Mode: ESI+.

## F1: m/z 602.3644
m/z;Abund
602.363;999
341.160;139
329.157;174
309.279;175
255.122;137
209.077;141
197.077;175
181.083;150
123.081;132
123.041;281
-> No annotation. It comes off at 8.6 min.

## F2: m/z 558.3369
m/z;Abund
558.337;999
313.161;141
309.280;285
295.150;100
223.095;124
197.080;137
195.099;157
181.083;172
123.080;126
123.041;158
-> No confident match or formula. It comes off at 8.6 min.

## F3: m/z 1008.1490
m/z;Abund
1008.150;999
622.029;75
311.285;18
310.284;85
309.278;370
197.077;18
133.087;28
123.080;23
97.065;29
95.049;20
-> Fragments with one fitting formula: 97.065 C6H9O+, 95.049 C6H7O+. It comes off at 11.3 min.

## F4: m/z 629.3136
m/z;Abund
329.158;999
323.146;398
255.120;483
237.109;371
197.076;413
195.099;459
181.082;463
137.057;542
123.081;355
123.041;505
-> No annotation. It comes off at 11.9 min.

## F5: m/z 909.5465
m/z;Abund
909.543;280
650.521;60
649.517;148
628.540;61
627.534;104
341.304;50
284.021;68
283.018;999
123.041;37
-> Tentatively the lipid PI 38:4 (C47H83O13P, [M+Na]+). Confidence 0.52. It comes off at 13.1 min.
Peaks:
- 909.543: C47H83NaO13P+ precursor
- 341.304: C21H41O3+
- 283.018: C6H13NaO9P+

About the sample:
Source given for the study: Homo sapiens
MS platform: maXis
Study design: A foodomics reference dataset profiling metabolites of many foods, beverages, feces and plasma by untargeted LC-MS/MS. Each run is a different food item, so there is no designed comparison between conditions.
Preparation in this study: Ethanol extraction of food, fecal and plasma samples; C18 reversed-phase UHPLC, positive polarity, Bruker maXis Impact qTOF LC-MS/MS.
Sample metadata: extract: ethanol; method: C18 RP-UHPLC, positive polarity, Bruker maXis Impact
Study: CIAO C18-LC-MS/MS Positive Polarity
